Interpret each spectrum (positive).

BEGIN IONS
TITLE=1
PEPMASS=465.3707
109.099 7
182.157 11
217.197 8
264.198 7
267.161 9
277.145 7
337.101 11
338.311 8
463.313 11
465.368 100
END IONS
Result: Tentative composition C30H50NaO2+. A better scan would help confirm this. RT = 520 s

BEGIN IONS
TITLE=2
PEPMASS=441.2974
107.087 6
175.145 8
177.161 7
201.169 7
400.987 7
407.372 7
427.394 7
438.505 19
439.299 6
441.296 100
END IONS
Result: Tentative composition C26H42NaO4+. A better scan would help confirm this. RT = 520 s

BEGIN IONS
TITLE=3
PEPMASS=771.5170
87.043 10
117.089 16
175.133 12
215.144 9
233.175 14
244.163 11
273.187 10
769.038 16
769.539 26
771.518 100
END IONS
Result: Fragments with one fitting formula: 87.043 C4H7O2+. Formula: undetermined. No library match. RT = 520 s

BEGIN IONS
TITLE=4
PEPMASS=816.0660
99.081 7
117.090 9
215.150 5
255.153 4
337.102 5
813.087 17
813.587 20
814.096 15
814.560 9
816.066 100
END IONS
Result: Fragments with one fitting formula: 99.081 C6H11O+. Formula: undetermined. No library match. RT = 521 s

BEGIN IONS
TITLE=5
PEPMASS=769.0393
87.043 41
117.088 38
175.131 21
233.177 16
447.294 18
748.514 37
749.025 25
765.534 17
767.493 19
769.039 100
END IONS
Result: Fragments with one fitting formula: 87.043 C4H7O2+. Formula: undetermined. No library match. RT = 522 s

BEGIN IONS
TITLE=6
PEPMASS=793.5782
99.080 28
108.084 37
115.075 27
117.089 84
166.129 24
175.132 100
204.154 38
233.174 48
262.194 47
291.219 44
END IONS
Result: Fragments with one fitting formula: 115.075 C6H11O2+. Formula: undetermined. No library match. RT = 525 s

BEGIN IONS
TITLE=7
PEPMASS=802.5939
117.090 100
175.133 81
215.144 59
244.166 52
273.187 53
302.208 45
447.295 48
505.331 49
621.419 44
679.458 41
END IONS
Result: Formula: undetermined. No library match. RT = 526 s

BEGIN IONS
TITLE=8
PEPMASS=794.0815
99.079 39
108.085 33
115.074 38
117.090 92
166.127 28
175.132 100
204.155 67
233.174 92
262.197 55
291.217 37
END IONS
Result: Formula: undetermined. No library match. RT = 527 s

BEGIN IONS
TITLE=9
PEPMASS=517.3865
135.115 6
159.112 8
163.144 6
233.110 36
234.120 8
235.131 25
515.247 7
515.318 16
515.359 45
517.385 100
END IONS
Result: Tentative composition C30H54NaO5+. A better scan would help confirm this. RT = 527 s

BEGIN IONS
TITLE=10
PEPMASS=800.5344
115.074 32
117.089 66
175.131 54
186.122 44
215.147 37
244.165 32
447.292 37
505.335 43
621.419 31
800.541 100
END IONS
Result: Formula: undetermined. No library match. RT = 530 s

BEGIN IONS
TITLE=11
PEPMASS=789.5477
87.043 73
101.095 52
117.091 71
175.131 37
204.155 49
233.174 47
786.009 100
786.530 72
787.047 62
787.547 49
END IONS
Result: Fragments with one fitting formula: 117.091 C6H13O2+. Formula: undetermined. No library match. RT = 531 s

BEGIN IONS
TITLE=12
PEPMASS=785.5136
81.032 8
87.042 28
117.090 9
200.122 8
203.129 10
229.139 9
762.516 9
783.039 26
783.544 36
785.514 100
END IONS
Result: Formula: undetermined. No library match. RT = 532 s

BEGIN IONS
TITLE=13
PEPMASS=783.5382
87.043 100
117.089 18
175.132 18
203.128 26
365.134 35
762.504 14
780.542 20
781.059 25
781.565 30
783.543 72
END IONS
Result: Formula: undetermined. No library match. RT = 532 s

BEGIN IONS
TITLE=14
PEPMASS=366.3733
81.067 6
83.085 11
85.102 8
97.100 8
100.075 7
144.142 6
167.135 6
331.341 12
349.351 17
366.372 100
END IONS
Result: Tentative composition C24H48NO+. RT = 533 s

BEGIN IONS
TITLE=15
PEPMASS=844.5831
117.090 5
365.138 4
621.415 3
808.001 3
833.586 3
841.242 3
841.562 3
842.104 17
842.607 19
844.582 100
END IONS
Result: Fragments with one fitting formula: 117.090 C6H13O2+. Formula: undetermined. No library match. RT = 533 s

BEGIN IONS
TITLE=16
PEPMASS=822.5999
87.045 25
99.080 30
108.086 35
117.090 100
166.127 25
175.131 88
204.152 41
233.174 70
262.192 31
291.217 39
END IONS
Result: Fragments with one fitting formula: 117.090 C6H13O2+. Formula: undetermined. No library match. RT = 536 s

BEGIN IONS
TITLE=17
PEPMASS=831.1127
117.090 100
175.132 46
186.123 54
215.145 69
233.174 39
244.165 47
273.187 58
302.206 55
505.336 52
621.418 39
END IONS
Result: Formula: undetermined. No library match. RT = 537 s

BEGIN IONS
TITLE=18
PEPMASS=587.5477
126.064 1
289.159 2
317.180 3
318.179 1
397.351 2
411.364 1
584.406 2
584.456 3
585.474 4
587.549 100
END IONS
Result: Tentative composition C36H72N2NaO2+. This ion alone may not settle the call. RT = 539 s

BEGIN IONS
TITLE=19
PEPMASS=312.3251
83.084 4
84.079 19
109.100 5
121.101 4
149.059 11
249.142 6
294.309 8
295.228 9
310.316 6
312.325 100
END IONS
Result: Tentative composition C20H42NO+. A better scan would help confirm this. RT = 539 s

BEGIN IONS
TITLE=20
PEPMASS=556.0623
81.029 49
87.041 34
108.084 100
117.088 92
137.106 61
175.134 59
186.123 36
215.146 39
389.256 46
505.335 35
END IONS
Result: Fragments with one fitting formula: 137.106 C8H13N2+. Formula: undetermined. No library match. RT = 539 s

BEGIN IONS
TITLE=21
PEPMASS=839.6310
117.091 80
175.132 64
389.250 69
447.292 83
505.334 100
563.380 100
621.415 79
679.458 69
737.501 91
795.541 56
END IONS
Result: Fragments with one fitting formula: 117.091 C6H13O2+. Formula: undetermined. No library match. RT = 540 s

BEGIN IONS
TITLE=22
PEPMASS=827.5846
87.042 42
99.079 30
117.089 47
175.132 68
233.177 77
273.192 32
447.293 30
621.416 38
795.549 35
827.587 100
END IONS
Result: Formula: undetermined. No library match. RT = 542 s

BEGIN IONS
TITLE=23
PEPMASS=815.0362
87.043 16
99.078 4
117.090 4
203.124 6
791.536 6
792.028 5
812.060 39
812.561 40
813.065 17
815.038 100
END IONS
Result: Fragments with one fitting formula: 117.090 C6H13O2+. Formula: undetermined. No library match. RT = 544 s

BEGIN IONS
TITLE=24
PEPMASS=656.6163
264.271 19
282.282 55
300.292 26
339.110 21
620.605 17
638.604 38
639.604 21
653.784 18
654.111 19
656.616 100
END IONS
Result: Tentative composition C40H82NO5+. RT = 544 s

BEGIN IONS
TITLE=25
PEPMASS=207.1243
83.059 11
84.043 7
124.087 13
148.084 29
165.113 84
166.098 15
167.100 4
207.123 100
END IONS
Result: Ion formula C10H15N4O+; adduct and structure open. A better scan would help confirm this. RT = 544 s.
Peaks:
- 124.087 C6H10N3+ (C4H5NO lost)
- 165.113 C8H13N4+ (C2H2O lost)
- 166.098 C8H12N3O+ (C2H3N lost)
- 207.123 C10H15N4O+ precursor

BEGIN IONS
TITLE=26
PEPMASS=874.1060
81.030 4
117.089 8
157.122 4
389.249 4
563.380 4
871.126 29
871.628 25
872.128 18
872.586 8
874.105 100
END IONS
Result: Fragments with one fitting formula: 157.122 C9H17O2+. Formula: undetermined. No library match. RT = 544 s

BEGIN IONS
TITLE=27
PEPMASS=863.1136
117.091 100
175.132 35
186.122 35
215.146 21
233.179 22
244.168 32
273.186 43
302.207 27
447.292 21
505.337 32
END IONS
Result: Fragments with one fitting formula: 117.091 C6H13O2+. Formula: undetermined. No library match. RT = 545 s

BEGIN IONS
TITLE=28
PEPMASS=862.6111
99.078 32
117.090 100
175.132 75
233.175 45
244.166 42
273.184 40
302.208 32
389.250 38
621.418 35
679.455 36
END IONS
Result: Formula: undetermined. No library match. RT = 546 s

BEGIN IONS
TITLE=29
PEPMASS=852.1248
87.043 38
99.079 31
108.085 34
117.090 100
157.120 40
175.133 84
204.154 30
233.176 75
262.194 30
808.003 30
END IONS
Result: Fragments with one fitting formula: 87.043 C4H7O2+. Formula: undetermined. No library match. RT = 547 s

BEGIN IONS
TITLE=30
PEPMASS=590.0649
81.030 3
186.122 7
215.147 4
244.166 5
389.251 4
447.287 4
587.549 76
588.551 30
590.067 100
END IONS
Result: Likely inorganic or metal-containing ion. A better scan would help confirm this. RT = 549 s

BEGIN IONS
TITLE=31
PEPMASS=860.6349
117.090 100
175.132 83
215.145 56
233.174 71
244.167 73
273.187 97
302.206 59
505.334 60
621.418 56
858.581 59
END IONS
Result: Fragments with one fitting formula: 117.090 C6H13O2+. Formula: undetermined. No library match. RT = 549 s

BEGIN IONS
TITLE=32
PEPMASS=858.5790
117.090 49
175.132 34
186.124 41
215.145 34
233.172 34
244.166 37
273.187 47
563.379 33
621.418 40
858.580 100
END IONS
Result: Formula: undetermined. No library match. RT = 553 s

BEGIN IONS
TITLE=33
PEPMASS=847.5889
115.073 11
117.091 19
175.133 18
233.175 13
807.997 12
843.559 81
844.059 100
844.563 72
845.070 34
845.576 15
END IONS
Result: Fragments with one fitting formula: 117.091 C6H13O2+. Formula: undetermined. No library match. RT = 553 s

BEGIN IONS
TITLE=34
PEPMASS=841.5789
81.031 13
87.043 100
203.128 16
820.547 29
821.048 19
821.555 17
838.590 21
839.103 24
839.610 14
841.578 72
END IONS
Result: Formula: undetermined. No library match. RT = 553 s

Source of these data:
Source: Homo sapiens
MS platform: maXis
Study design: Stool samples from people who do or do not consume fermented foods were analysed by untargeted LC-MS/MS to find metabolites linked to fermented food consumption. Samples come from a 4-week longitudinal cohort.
Material: feces
Project: Danone fermentation study
